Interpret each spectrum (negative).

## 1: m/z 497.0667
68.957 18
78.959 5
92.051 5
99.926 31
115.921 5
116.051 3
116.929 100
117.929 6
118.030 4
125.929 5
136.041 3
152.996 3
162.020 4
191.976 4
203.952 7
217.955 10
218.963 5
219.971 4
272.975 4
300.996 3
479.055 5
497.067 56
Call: Reads as inorganic or metal-containing ion. CE 27.5.

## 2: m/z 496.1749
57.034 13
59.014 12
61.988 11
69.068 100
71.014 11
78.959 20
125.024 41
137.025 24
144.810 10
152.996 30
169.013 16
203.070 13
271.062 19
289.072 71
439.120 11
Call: Small ions: 125.024 C6H5O3-, 71.014 C3H3O2-, 59.014 C2H3O2-, 57.034 C3H5O-. CE 27.5.

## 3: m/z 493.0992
59.014 8 C2H3O2-
61.988 8
125.025 8 C6H5O3-
136.017 6
140.011 4
151.004 21
152.012 12 C7H4O4-•
155.035 5 C7H7O4-
163.004 5
164.012 9
169.014 6 C7H5O5-
178.999 43
259.025 5 C13H7O6-
271.024 10
299.020 35
315.015 8
316.022 48 C15H8O8-•
317.026 4
330.038 6
331.046 100 C16H11O8- (loss of C6H10O5)
332.049 8
493.098 54 precursor
Call: [M-H]- of C22H22O13; a weak lead is Myricomplanoside, COc1cc(-c2oc3cc(O)cc(O)c3c(=O)c2O)cc(OC2OC(CO)C(O)C(O)C2O)c1O or something close to it. Likely class: Flavonoids. CE 27.5.

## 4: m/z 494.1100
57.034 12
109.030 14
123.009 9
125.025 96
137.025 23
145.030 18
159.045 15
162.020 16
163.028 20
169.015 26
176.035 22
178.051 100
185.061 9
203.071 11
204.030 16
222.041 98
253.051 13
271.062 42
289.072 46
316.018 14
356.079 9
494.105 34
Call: Tentative formulas, best first: C25H20NO10- (97% of fragment height). Top candidate: [M-H]- of C25H21NO10. Under C25H20NO10-: peaks explained: 289.072 C15H13O6-, 271.062 C15H11O5-, 253.051 C15H9O4-, 222.041 C10H8NO5-, 204.030 C10H6NO4-, 203.071 C12H11O3-, 185.061 C12H9O2-, 178.051 C9H8NO3-, 176.035 C9H6NO3-, 169.015 C7H5O5-, 159.045 C10H7O2-, 145.030 C9H5O2-, 137.025 C7H5O3-, 125.025 C6H5O3-, 109.030 C6H5O2-, 57.034 C3H5O-. CE 27.5.

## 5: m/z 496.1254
61.988 5
107.014 14
123.009 2
125.025 53 C6H5O3-
126.028 2
151.004 3
168.007 3
169.014 44 C7H5O5-
170.018 2
241.052 4 C14H9O4-
242.058 4
253.051 4 C15H9O4-
266.047 2 C15H8NO4-
281.070 3
310.073 6 C17H12NO5- (loss of C8H10O5)
311.080 11 C17H13NO5-•
312.086 3
326.104 9 C18H16NO5- (loss of C7H6O5)
328.083 2
329.092 4
344.114 10 C18H18NO6- (loss of C7H4O4)
496.126 100 precursor
Call: Tentative composition C25H22NO10-. CE 27.5.

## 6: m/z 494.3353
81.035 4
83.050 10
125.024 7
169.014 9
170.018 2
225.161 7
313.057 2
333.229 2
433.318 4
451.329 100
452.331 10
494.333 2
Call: Precursor loses HNCO to 451.329. Small ions: 125.024 C6H5O3-, 83.050 C5H7O-. CE 27.5.

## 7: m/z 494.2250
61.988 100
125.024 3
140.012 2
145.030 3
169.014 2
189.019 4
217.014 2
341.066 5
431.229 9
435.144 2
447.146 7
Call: Tentative formulas, best first: C21H36NO12- (78% of fragment height). CE 27.5.

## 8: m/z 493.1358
59.014 3 C2H3O2-
71.014 4 C3H3O2-
107.014 11
123.009 10
125.025 56 C6H5O3-
126.028 3
135.046 12 C8H7O2-
139.004 5
140.012 4
146.038 14 C9H6O2-•
151.004 9
161.061 4 C10H9O2-
164.048 9 C9H8O3-•
168.006 4
169.014 72 C7H5O5-
179.072 9 C10H11O3-
211.025 3 C9H7O6-
313.057 31 C13H13O9- (loss of C10H12O3)
327.074 3
331.072 4
449.109 7 C21H21O11- (loss of C2H4O)
493.137 100 precursor
Call: [M-H]- of C23H26O12; a weak lead is COc1cc(C=CCO)ccc1OC1OC(COC(=O)c2cc(O)c(O)c(O)c2)C(O)C(O)C1O or something close to it. Likely class: Organooxygen compounds. CE 27.5.
Possible structures for C23H26O12 [M-H]- (probability): 0.29 COc1cc(C=CCO)ccc1OC1OC(COC(=O)c2cc(O)c(O)c(O)c2)C(O)C(O)C1O; 0.14 pimentol, C=CCc1cc(OC)c(O)c(OC2OC(COC(=O)c3cc(O)c(O)c(O)c3)C(O)C(O)C2O)c1; 0.57 other

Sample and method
Study organism: Persicaria chinensis
Instrument: Q Exactive
Title: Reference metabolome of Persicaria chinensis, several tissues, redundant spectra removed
